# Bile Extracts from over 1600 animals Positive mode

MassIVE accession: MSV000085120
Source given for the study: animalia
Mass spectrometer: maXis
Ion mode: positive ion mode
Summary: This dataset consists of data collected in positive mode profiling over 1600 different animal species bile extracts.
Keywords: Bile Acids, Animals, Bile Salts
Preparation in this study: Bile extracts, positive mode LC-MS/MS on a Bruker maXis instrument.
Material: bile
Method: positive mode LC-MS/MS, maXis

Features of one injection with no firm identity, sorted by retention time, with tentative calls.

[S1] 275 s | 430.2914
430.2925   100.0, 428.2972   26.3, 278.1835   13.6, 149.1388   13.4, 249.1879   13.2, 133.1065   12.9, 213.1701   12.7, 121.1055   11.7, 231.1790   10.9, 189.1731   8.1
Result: Composition C26H40NO4+; not identified further. This scan alone may not settle the call.

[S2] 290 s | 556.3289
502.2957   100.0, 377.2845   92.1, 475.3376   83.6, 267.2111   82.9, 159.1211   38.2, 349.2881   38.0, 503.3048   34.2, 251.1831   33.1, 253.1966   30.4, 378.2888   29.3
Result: Ion C29H50NO7S+, likely [M+H]+ of C29H49NO7S; structure open. Estimated probability 0.73.
Candidates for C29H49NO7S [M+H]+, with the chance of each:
  CC(=CCCC(C)C1CCC2C3C(O)CC4CC(O)CCC4(C)C3CC(O)C12C)C(=O)NCCS(=O)(=O)O (in silico) 0.12
  other 0.88

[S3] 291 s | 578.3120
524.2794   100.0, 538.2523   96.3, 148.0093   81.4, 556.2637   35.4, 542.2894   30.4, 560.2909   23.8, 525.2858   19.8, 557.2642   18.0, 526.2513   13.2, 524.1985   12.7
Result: Tentative composition C29H49NNaO7S+. This scan alone may not settle the call. Much of the strong signal is not assigned to this ion.

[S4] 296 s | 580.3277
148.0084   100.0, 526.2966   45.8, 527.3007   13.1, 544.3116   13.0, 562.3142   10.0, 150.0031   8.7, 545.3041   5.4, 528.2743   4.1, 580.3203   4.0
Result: Ion C29H51NNaO7S+, likely [M+Na]+ of C29H51NO7S; structure open. Much of the strong signal is not assigned to this ion.

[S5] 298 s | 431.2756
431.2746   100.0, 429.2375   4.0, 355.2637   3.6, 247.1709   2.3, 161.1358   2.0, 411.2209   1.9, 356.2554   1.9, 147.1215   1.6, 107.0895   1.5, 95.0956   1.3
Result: Composition C24H40NaO5+; not identified further. This scan alone may not settle the call.

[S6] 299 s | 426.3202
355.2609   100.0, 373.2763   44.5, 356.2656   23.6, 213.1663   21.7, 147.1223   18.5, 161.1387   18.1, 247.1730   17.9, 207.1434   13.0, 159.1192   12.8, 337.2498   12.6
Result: Fragments: 373.2763 C24H37O3+, 355.2609 C24H35O2+. [M+NH4]+ of C24H40O5; a weak lead is cholic acid, CC(CCC(=O)O)C1CCC2C3C(O)CC4CC(O)CCC4(C)C3CC(O)C12C or something close to it. Estimated probability 0.70.
Candidates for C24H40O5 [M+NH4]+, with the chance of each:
  Muricholic acid, CC(CCC(=O)O)C1CCC2C3C(O)C(O)C4CC(O)CCC4(C)C3CCC12C 0.28
  cholic acid, CC(CCC(=O)O)C1CCC2C3C(O)CC4CC(O)CCC4(C)C3CC(O)C12C 0.05
  1beta,3alpha,7alpha-Trihydroxy-5beta-cholan-24-oic Acid, CC(CCC(=O)O)C1CCC2C3C(O)CC4CC(O)CC(O)C4(C)C3CCC12C 0.04
  CC(CCC(=O)O)C1CC(O)C2C3CCC4CC(O)CCC4(C)C3C(O)CC12C 0.04
  1,3,12-Trihydroxycholan-24-oic acid, CC(CCC(=O)O)C1CCC2C3CCC4CC(O)CC(O)C4(C)C3CC(O)C12C 0.04
  other 0.55

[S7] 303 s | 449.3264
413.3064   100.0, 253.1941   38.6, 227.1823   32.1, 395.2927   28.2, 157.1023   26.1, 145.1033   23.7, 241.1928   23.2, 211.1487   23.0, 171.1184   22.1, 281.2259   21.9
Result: Assigned ions: 413.3064 C27H41O3+, 395.2927 C27H39O2+, 157.1023 C12H13+. Composition C27H45O5+; not identified further. Much of the strong signal is not assigned to this ion.

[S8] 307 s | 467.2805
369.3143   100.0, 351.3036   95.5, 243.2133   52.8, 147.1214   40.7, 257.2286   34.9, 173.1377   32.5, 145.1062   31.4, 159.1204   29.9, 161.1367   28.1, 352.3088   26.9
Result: Fragments: 369.3143 C26H41O+, 243.2133 C15H31S+. Ion C26H43O5S+, likely [M+H-2H2O]+ of C26H46O7S; structure open. Class: Steroids and steroid derivatives. Estimated probability 0.81.

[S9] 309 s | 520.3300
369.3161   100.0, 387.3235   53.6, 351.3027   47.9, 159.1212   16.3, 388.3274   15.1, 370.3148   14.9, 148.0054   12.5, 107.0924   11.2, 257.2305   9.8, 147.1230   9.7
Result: Tentative composition C26H50NO7S+. This ion alone may not settle the call. Estimated probability 0.89.

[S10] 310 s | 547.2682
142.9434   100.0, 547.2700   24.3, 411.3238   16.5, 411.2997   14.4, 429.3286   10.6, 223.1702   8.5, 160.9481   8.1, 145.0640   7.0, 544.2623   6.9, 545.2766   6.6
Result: Tentative composition C28H44NaO7S+. This ion alone may not settle the call. Much of the strong signal is not assigned to this ion.

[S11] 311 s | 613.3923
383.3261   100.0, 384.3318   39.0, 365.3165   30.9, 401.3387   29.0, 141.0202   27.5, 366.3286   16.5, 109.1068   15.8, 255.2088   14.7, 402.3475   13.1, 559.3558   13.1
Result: Composition C33H57O10+; not identified further. This scan alone may not settle the call. Much of the strong signal is not assigned to this ion.

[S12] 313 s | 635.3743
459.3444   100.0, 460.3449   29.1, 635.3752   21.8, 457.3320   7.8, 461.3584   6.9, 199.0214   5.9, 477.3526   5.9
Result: Ion C33H56NaO10+, likely [M+Na]+ of C33H56O10; structure open. Estimated probability 0.90.
Candidates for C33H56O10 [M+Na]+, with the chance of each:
  cholestane-3,7,12,25-tetrol-3-glucuronide, CC(CCCC(C)(C)O)C1CCC2C3C(O)CC4CC(OC5OC(C(=O)O)C(O)C(O)C5O)CCC4(C)C3CC(O)C12C 0.17
  CC(C)CC(CC(C)C1CCC2C3C(O)CC4CC(O)CCC4(C)C3CC(O)C12C)OC1OC(C(=O)O)C(O)C(O)C1O 0.03
  other 0.80

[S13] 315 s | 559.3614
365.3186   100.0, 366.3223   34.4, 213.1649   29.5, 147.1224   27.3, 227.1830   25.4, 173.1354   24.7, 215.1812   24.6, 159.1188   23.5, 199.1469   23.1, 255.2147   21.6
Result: Assigned ions: 365.3186 C27H41+, 215.1812 C16H23+, 213.1649 C16H21+, 199.1469 C15H19+. Tentative composition C33H51O7+.

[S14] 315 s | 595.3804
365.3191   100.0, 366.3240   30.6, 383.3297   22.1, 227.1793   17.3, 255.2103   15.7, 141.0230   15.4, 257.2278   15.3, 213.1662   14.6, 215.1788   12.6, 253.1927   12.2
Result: Assigned ions: 383.3297 C27H43O+, 365.3191 C27H41+, 227.1793 C17H23+. Tentative composition C33H55O9+. Estimated probability 0.69.
Candidates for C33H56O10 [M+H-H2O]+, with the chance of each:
  cholestane-3,7,12,25-tetrol-3-glucuronide, CC(CCCC(C)(C)O)C1CCC2C3C(O)CC4CC(OC5OC(C(=O)O)C(O)C(O)C5O)CCC4(C)C3CC(O)C12C 0.29
  CC(C)CC(CC(C)C1CCC2C3C(O)CC4CC(O)CCC4(C)C3CC(O)C12C)OC1OC(C(=O)O)C(O)C(O)C1O 0.04
  other 0.67

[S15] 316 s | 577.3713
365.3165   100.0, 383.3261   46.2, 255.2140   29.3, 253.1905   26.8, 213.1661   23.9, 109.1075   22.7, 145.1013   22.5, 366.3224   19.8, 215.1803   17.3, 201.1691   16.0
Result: Tentative composition C33H53O8+. This scan alone may not settle the call. Much of the strong signal is not assigned to this ion.

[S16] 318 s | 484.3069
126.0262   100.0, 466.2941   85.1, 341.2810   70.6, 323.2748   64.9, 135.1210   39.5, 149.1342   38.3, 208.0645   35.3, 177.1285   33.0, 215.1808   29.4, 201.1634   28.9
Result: [M+H]+ of C26H45NO5S; best candidate, uncertain: Taurolithocholic acid, CC(CCC(=O)NCCS(=O)(=O)O)C1CCC2C3CCC4CC(O)CCC4(C)C3CCC12C. Estimated probability 0.56.
Candidates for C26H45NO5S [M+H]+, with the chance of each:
  Taurolithocholic acid, CC(CCC(=O)NCCS(=O)(=O)O)C1CCC2C3CCC4CC(O)CCC4(C)C3CCC12C 0.56
  CC(CCC(=O)NCCS(=O)(=O)O)C1CCC2C3CCC4CC(O)CCC4(C)C3CC(C)C12 0.04
  other 0.40

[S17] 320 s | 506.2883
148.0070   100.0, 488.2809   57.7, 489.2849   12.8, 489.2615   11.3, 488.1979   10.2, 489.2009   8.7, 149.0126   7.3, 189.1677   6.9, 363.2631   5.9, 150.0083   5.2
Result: Ion C26H45NNaO5S+, likely [M+Na]+ of C26H45NO5S; structure open. Class: Steroids and steroid derivatives. Estimated probability 0.91.
Candidates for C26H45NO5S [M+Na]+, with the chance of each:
  CC(CCC(=O)NCCS(=O)(=O)O)C1CCC2C3C(O)CC4CCCCC4(C)C3CCC12C 0.08
  CC(CCC(=O)NCCS(=O)(=O)O)C1CCC2C3CCC4CC(O)CCC4(C)C3CC(C)C12 0.04
  other 0.88

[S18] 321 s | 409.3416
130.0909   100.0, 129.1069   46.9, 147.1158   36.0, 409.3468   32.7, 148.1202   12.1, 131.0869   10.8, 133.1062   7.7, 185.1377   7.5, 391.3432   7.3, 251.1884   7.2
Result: Composition C24H45N2O3+; not identified further. Much of the strong signal is not assigned to this ion.

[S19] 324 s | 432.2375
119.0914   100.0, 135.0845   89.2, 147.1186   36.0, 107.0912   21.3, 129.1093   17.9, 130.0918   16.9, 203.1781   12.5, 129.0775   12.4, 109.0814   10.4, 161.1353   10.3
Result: Composition C24H34NO6+; not identified further. This scan alone may not settle the call. Much of the strong signal is not assigned to this ion.

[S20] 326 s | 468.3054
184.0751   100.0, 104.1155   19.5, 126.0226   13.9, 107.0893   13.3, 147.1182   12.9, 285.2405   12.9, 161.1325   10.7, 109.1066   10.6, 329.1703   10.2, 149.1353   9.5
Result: Assigned ions: 184.0751 C12H10NO+, 147.1182 C11H15+. Tentative composition C22H47NO7P+. Class: Glycerophospholipids. Estimated probability 0.70.

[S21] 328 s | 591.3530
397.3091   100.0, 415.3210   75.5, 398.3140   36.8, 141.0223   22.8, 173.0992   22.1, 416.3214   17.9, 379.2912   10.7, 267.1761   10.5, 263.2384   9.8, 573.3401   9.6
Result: Tentative composition C33H51O9+. Estimated probability 0.60.

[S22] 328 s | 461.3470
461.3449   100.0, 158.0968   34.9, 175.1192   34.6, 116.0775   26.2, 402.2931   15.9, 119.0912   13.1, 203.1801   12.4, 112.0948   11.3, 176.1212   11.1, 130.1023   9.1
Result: Tentatively the lipid FA 20:4 amide of arginine (C26H44N4O3, [M+H]+). Estimated probability 0.53.

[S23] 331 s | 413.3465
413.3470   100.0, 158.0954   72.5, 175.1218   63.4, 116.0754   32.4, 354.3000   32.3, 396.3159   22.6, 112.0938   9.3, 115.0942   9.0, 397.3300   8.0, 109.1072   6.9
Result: [M+H]+ of C22H44N4O3; probably C16:0 N-Acyl Arginine, CCCCCCCCCCCCCCCC(=O)NC(CCCN=C(N)N)C(=O)O or a near isomer. This scan alone may not settle the call. Estimated probability 0.84.
Candidates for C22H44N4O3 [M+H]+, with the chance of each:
  C16:0 N-Acyl Arginine, CCCCCCCCCCCCCCCC(=O)NC(CCCN=C(N)N)C(=O)O 0.30
  other 0.70

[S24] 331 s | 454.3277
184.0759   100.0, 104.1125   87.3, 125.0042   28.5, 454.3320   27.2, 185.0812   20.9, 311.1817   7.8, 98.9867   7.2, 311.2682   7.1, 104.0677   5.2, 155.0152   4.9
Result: Composition C22H49NO6P+; not identified further. This scan alone may not settle the call.

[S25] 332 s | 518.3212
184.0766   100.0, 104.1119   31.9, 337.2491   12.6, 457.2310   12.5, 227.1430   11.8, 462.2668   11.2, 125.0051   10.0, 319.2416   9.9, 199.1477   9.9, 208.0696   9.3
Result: Fragment formulas: 227.1430 C16H19O+, 199.1477 C15H19+, 184.0766 C12H10NO+. Tentative composition C26H49NO7P+. Class: Glycerophospholipids. Estimated probability 0.80.

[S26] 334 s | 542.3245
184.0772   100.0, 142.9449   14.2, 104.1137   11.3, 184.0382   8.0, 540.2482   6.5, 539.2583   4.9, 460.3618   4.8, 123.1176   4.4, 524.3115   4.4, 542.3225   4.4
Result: Fragment formulas: 524.3115 C28H47NO6P+, 184.0772 C12H10NO+, 123.1176 C9H15+. Tentatively the lipid LPC 20:5 (C28H48NO7P, [M+H]+). Estimated probability 0.59.

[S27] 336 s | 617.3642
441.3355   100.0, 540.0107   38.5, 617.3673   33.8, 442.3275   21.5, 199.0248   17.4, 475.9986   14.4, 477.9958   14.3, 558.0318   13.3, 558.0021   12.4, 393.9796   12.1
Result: Tentative composition C33H54NaO9+. This scan alone may not settle the call. Estimated probability 0.82.

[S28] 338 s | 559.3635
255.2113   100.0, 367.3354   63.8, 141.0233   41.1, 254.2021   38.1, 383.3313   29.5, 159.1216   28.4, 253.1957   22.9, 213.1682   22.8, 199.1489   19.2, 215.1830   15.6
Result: Tentative composition C33H51O7+. This scan alone may not settle the call. Estimated probability 0.77.

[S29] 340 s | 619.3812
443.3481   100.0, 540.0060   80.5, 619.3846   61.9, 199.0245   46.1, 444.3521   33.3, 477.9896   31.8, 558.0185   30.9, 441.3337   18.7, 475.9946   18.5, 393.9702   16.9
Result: Tentative composition C33H56NaO9+. Much of the strong signal is not assigned to this ion.

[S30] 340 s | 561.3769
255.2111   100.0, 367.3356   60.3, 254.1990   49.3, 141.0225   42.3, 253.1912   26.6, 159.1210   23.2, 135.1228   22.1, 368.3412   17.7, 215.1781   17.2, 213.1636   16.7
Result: Tentative composition C33H53O7+. This scan alone may not settle the call. Much of the strong signal is not assigned to this ion.
